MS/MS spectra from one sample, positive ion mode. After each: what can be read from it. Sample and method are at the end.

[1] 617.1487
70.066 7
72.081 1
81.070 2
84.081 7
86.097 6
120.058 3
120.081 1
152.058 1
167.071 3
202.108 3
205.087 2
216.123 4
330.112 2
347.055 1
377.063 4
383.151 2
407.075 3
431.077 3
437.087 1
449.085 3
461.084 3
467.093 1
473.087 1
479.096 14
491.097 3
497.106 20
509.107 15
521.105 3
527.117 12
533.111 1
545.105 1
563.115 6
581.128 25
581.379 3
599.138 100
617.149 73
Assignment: [M+Na]+ of C27H30O15, probably Vicenin 2, O=c1cc(-c2ccc(O)cc2)oc2c(C3OC(CO)C(O)C(O)C3O)c(O)c(C3OC(CO)C(O)C(O)C3O)c(O)c12. Likely class: Flavonoids. Estimated probability 0.82. Retention 8.1 min.
Assigned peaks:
  617.149 C27H30NaO15+ precursor
  599.138 C27H28NaO14+ (H2O lost)
Structure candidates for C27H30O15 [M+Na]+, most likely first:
  82% Vicenin 2, O=c1cc(-c2ccc(O)cc2)oc2c(C3OC(CO)C(O)C(O)C3O)c(O)c(C3OC(CO)C(O)C(O)C3O)c(O)c12
  4% O=c1c(-c2ccc(O)cc2)coc2c(C3OC(CO)C(O)C(O)C3O)c(O)c(C3OC(CO)C(O)C(O)C3O)c(O)c12
  14% not listed

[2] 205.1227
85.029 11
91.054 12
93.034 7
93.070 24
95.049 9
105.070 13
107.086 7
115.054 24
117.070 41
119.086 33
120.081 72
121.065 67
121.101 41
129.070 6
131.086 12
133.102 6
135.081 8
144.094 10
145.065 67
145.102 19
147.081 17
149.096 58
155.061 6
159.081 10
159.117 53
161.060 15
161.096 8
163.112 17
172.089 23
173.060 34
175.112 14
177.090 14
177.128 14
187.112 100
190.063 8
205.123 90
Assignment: Mass differences fit H2O to 187.112, C2H2O to 163.112, CH2O2 to 159.117, C2H4O2 to 145.102. Small ions: 163.112 C11H15O+, 159.117 C12H15+, 149.096 C10H13O+, 145.102 C11H13+, 135.081 C9H11O+, 133.102 C10H13+, 131.086 C10H11+, 129.070 C10H9+, 121.101 C9H13+, 121.065 C8H9O+, 119.086 C9H11+, 117.070 C9H9+, 115.054 C9H7+, 107.086 C8H11+, 105.070 C8H9+, 95.049 C6H7O+, 93.070 C7H9+, 93.034 C6H5O+, 91.054 C7H7+, 85.029 C4H5O2+. No formula scored well. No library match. Retention 8.2 min.

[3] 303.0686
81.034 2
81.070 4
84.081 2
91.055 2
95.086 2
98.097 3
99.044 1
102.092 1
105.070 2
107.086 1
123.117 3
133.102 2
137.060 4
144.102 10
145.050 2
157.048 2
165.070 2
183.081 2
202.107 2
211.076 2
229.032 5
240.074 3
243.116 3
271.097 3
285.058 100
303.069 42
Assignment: Mass differences fit H2O to 285.058. No formula scored well. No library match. Retention 8.2 min.

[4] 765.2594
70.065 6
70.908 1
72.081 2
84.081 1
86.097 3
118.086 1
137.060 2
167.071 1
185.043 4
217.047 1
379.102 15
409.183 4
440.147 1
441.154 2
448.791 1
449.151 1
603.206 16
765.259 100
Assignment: Mass differences fit C6H10O5 to 603.206, C12H20O10 to 441.154. Small ions: 86.097 C5H12N+, 84.081 C5H10N+, 72.081 C4H10N+, 70.065 C4H8N+. Possible markers: 86.097 (leucine or isoleucine immonium), 70.065 (proline immonium). No formula scored well. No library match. Retention 8.2 min.

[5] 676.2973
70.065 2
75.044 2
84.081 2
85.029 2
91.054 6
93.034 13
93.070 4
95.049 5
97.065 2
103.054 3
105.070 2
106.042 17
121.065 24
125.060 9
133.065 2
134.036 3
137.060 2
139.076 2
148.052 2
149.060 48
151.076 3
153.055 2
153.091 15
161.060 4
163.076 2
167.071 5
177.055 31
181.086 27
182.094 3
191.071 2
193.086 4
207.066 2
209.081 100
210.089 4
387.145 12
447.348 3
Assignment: Likely formula C34H42O13 ([M+NH4]+, ion C34H46NO13+). Estimated probability 0.83. Retention 8.3 min.
Assigned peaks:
  387.145 C21H23O7+
  209.081 C11H13O4+
  193.086 C11H13O3+
  181.086 C10H13O3+
  177.055 C10H9O3+
  167.071 C9H11O3+
  153.091 C9H13O2+
  149.060 C9H9O2+
  125.060 C7H9O2+
  121.065 C8H9O+
  106.042 C7H6O+•
  95.049 C6H7O+
  93.034 C6H5O+
  91.054 C7H7+

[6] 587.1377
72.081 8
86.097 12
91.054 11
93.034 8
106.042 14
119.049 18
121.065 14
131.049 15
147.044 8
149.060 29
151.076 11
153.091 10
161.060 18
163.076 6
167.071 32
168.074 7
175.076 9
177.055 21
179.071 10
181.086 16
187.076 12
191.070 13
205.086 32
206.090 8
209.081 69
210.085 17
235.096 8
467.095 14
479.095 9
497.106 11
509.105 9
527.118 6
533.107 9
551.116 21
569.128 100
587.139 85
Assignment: Mass differences fit H2O to 569.128, 2 H2O to 551.116. Small ions: 121.065 C8H9O+, 93.034 C6H5O+, 91.054 C7H7+, 86.097 C5H12N+, 72.081 C4H10N+. Tentative formulas, best first: C23H27N2O16+ (score 0.30, explains 100%). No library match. Retention 8.3 min.

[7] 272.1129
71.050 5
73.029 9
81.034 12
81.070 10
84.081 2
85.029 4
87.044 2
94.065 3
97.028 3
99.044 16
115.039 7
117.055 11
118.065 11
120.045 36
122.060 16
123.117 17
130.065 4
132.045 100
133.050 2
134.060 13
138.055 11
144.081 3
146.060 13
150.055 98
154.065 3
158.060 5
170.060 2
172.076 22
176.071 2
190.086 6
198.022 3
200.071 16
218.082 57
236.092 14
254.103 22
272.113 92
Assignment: [M+H]+ of C12H17NO6, probably O=C(O)c1ccccc1NCC(O)C(O)C(O)CO. Likely class: Benzene and substituted derivatives. Estimated probability 0.70. Retention 8.3 min.
Assigned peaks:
  272.113 C12H18NO6+ precursor
  254.103 C12H16NO5+ (H2O lost)
  236.092 C12H14NO4+ (2 H2O lost)
  218.082 C12H12NO3+ (3 H2O lost)
  200.071 C12H10NO2+ (H8O4 lost)
  190.086 C11H12NO2+ (CH6O4 lost)
  172.076 C11H10NO+ (CH8O5 lost)
  158.060 C10H8NO+ (C2H10O5 lost)
  150.055 C8H8NO2+ from *CNc1ccccc1C(=O)O
  146.060 C9H8NO+ (C3H10O5 lost)
  138.055 C7H8NO2+ from *Nc1ccccc1C(=O)O
  134.060 C8H8NO+ (C4H10O5 lost)
  132.045 C8H6NO+ (C4H12O5 lost)
  130.065 C9H8N+ (C3H10O6 lost)
  123.117 C9H15+ (C3H3NO6 lost)
  122.060 C7H8NO+ (C5H10O5 lost)
  120.045 C7H6NO+ (C5H12O5 lost)
  118.065 C8H8N+ (C4H10O6 lost)
  117.055 C5H9O3+ (C7H9NO3 lost)
  115.039 C5H7O3+ (C7H11NO3 lost)
  99.044 C5H7O2+ (C7H11NO4 lost)
  85.029 C4H5O2+ (C8H13NO4 lost)
  81.070 C6H9+ (C6H9NO6 lost)
  81.034 C5H5O+ (C7H13NO5 lost)
  73.029 C3H5O2+ (C9H13NO4 lost)
  71.050 C4H7O+
Structure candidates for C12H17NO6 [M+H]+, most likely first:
  70% O=C(O)c1ccccc1NCC(O)C(O)C(O)CO
  30% not listed

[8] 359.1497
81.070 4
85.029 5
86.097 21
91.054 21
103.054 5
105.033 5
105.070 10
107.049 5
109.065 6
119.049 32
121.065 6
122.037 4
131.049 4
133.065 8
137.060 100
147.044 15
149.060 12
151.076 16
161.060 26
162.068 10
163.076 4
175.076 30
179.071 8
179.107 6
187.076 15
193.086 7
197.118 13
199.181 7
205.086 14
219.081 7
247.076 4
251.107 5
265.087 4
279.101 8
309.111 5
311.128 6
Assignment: Small ions: 121.065 C8H9O+, 109.065 C7H9O+, 107.049 C7H7O+, 105.070 C8H9+, 103.054 C8H7+, 91.054 C7H7+, 86.097 C5H12N+, 85.029 C4H5O2+. Possible markers: 91.054 (benzyl or tropylium), 86.097 (leucine or isoleucine immonium). No formula scored well. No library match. Retention 8.3 min.

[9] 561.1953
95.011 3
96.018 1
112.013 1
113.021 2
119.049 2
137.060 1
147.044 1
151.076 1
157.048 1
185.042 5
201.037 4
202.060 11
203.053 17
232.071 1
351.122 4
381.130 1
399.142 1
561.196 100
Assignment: Tentatively COc1cc(C(OC2OC(CO)C(O)C(O)C2O)C(CO)Oc2ccc(C=CCO)cc2OC)ccc1O or a related isomer (C26H34O12, [M+Na]+). Likely class: Organooxygen compounds. Estimated probability 0.53. Retention 8.3 min.
Assigned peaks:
  561.196 C26H34NaO12+ precursor
  381.130 C20H22NaO6+ (C6H12O6 lost)
  351.122 C19H20NaO5+
  203.053 C6H12NaO6+
  202.060 C10H11NaO3+•
  201.037 C6H10NaO6+
  185.042 C6H10NaO5+
  157.048 C5H10NaO4+
  151.076 C9H11O2+
  147.044 C9H7O2+
  137.060 C8H9O2+
  119.049 C8H7O+
  113.021 C3H6NaO3+
  95.011 C3H4NaO2+
Structure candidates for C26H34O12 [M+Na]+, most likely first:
  23% COc1cc(C(OC2OC(CO)C(O)C(O)C2O)C(CO)Oc2ccc(C=CCO)cc2OC)ccc1O
  10% COc1ccc(C(OC2OC(CO)C(O)C(O)C2O)C(CO)Oc2ccc(C=CCO)cc2OC)cc1O
  6% Citrusin A, COc1cc(C=CCO)ccc1OC(CO)C(O)c1ccc(OC2OC(CO)C(O)C(O)C2O)c(OC)c1
  5% COc1cc(C(O)C(COC2OC(CO)C(O)C(O)C2O)Oc2ccc(C=CCO)cc2OC)ccc1O
  56% not listed

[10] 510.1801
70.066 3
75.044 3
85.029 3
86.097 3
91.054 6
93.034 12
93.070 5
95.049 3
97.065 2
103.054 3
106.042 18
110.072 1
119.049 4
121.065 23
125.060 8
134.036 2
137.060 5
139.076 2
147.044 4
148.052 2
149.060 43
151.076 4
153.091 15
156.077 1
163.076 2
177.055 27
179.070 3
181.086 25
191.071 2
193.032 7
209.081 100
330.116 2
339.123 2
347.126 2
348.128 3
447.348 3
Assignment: Tentative composition C24H32NO9S+. This scan alone may not settle the call. Estimated probability 0.74. Retention 8.3 min.
Assigned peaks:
  209.081 C11H13O4+
  193.032 C10H9O2S+
  181.086 C10H13O3+
  177.055 C10H9O3+
  153.091 C9H13O2+
  149.060 C9H9O2+
  137.060 C8H9O2+
  125.060 C7H9O2+
  121.065 C8H9O+
  106.042 C7H6O+•
  93.070 C7H9+
  93.034 C6H5O+
  91.054 C7H7+

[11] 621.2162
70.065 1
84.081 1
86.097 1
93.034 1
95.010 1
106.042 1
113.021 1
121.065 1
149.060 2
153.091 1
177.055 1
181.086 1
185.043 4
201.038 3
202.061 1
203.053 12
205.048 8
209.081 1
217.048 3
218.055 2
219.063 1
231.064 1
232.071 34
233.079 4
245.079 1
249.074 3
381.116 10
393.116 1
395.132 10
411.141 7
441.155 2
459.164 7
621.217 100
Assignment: Tentatively COc1cc(C=CCO)cc(OC)c1OC(CO)C(O)c1cc(OC)c(OC2OC(CO)C(O)C(O)C2O)c(OC)c1 or a related isomer (C28H38O14, [M+Na]+). Likely class: Lignan glycosides. Estimated probability 0.51. Retention 8.4 min.
Assigned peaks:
  621.217 C28H38NaO14+ precursor
  459.164 C22H28NaO9+ (C6H10O5 lost)
  441.155 C22H26NaO8+ (C6H12O6 lost)
  411.141 C21H24NaO7+
  395.132 C17H24NaO9+
  381.116 C16H22NaO9+
  249.074 C11H14NaO5+
  233.079 C11H14NaO4+
  232.071 C11H13NaO4+•
  217.048 C10H10NaO4+
  205.048 C9H10NaO4+
  203.053 C6H12NaO6+
  201.038 C6H10NaO6+
  185.043 C6H10NaO5+
  149.060 C9H9O2+
  121.065 C8H9O+
Structure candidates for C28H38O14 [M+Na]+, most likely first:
  44% COc1cc(C=CCO)cc(OC)c1OC(CO)C(O)c1cc(OC)c(OC2OC(CO)C(O)C(O)C2O)c(OC)c1
  4% COc1cc(C(O)C(COC2OC(CO)C(O)C(O)C2O)Oc2c(OC)cc(CC=CO)cc2OC)cc(OC)c1O
  4% COc1cc(OC(CO)C(O)c2cc(OC)c(OC3OC(CO)C(O)C(O)C3O)c(OC)c2)c(OC)cc1C=CCO
  48% not listed

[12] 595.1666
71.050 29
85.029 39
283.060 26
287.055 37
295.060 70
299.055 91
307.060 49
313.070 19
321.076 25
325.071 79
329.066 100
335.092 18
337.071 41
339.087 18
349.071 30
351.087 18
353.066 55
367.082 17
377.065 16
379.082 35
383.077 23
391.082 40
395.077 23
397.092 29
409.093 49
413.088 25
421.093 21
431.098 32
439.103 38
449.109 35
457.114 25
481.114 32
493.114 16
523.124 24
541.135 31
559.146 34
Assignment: Composition C27H31O15+; not identified further. This scan alone may not settle the call. Estimated probability 0.98. Retention 8.4 min.
Assigned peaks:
  559.146 C27H27O13+ (2 H2O lost)
  541.135 C27H25O12+ (3 H2O lost)
  523.124 C27H23O11+ (H8O4 lost)
  493.114 C26H21O10+ (CH10O5 lost)
  481.114 C25H21O10+ (C2H10O5 lost)
  457.114 C23H21O10+ (C4H10O5 lost)
  449.109 C21H21O11+ (C6H10O4 lost)
  431.098 C21H19O10+ (C6H12O5 lost)
  413.088 C21H17O9+ (C6H14O6 lost)
  397.092 C21H17O8+ (C6H14O7 lost)
  383.077 C20H15O8+
  367.082 C20H15O7+
  353.066 C19H13O7+
  351.087 C20H15O6+
  339.087 C19H15O6+
  337.071 C19H13O6+
  335.092 C20H15O5+
  329.066 C17H13O7+
  325.071 C18H13O6+
  321.076 C19H13O5+
  313.070 C17H13O6+
  307.060 C18H11O5+
  299.055 C16H11O6+
  295.060 C17H11O5+
  287.055 C15H11O6+
  283.060 C16H11O5+
  85.029 C4H5O2+
  71.050 C4H7O+

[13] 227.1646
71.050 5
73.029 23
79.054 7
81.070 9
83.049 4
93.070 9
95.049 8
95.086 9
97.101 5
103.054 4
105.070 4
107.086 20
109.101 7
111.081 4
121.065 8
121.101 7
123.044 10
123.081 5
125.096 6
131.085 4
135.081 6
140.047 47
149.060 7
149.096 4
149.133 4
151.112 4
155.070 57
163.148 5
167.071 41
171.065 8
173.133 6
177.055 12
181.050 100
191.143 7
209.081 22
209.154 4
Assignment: Likely formula C13H22O3 ([M+H]+, ion C13H23O3+). Some main peaks are unassigned, so the spectrum may be mixed. Retention 8.4 min.

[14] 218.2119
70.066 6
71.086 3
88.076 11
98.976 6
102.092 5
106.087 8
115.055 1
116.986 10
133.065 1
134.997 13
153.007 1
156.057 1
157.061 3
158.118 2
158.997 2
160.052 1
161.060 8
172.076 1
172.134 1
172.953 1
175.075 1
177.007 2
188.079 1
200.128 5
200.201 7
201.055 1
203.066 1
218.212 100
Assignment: Composition C12H28NO2+; not identified further. Retention 8.5 min.

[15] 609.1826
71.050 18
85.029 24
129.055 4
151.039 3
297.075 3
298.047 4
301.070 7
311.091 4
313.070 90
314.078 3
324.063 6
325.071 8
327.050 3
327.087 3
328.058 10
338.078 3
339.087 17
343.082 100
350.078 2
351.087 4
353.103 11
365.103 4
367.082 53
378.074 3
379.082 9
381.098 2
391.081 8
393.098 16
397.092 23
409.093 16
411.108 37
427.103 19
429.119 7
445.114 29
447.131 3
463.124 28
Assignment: Tentatively COc1cc2oc(-c3ccc(O)c(O)c3)cc(=O)c2c(O)c1C1OC(CO)C(O)C(O)C1OC1OC(C)C(O)C(O)C1O or a related isomer (C28H32O15, [M+H]+). Likely class: Flavonoids. Estimated probability 0.52. Retention 8.5 min.
Assigned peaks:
  463.124 C22H23O11+ (C6H10O4 lost)
  445.114 C22H21O10+ (C6H12O5 lost)
  429.119 C22H21O9+ (C6H12O6 lost)
  427.103 C22H19O9+ (C6H14O6 lost)
  411.108 C22H19O8+ (C6H14O7 lost)
  397.092 C21H17O8+
  367.082 C20H15O7+
  353.103 C20H17O6+
  343.082 C18H15O7+
  339.087 C19H15O6+
  325.071 C18H13O6+
  313.070 C17H13O6+
  311.091 C18H15O5+
  301.070 C16H13O6+
  85.029 C4H5O2+
  71.050 C4H7O+

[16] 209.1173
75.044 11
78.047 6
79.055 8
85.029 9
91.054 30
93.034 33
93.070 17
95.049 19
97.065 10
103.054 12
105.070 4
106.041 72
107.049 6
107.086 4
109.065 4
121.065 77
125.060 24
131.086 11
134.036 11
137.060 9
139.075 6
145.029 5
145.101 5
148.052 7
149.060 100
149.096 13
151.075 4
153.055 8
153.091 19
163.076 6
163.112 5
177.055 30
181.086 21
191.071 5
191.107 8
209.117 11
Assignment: Composition C12H17O3+; not identified further. This scan alone may not settle the call. Estimated probability 0.98. Retention 8.5 min.
Assigned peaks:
  209.117 C12H17O3+ precursor
  191.107 C12H15O2+ (H2O lost)
  181.086 C10H13O3+ (C2H4 lost)
  163.112 C11H15O+ (CH2O2 lost)
  163.076 C10H11O2+ (C2H6O lost)
  153.091 C9H13O2+ (C3H4O lost)
  153.055 C8H9O3+ (C4H8 lost)
  151.075 C9H11O2+ (C3H6O lost)
  149.096 C10H13O+ (C2H4O2 lost)
  149.060 C9H9O2+ (C3H8O lost)
  145.101 C11H13+ (CH2O2 + H2O lost)
  139.075 C8H11O2+ (C4H6O lost)
  137.060 C8H9O2+ (C4H8O lost)
  134.036 C8H6O2+•
  131.086 C10H11+ (C2H6O3 lost)
  125.060 C7H9O2+ (C5H8O lost)
  121.065 C8H9O+ (C4H8O2 lost)
  109.065 C7H9O+ (C5H8O2 lost)
  107.086 C8H11+ (C4H6O3 lost)
  107.049 C7H7O+ (C5H10O2 lost)
  106.041 C7H6O+•
  105.070 C8H9+ (C4H8O3 lost)
  103.054 C8H7+ (C4H10O3 lost)
  97.065 C6H9O+ (C6H8O2 lost)
  95.049 C6H7O+ (C6H10O2 lost)
  93.070 C7H9+ (C5H8O3 lost)
  93.034 C6H5O+ (C6H12O2 lost)
  91.054 C7H7+ (C5H10O3 lost)
  85.029 C4H5O2+ (C8H12O lost)
  79.055 C6H7+ (C6H10O3 lost)
  75.044 C3H7O2+ (C9H10O lost)

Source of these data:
Source given for the study: Solanum lycopersicum
MS platform: Q Exactive
Extract: methanol-water (1:1)
Material: soil
Method: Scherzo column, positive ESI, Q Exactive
Title: Tomato Endophyte Positive Mode
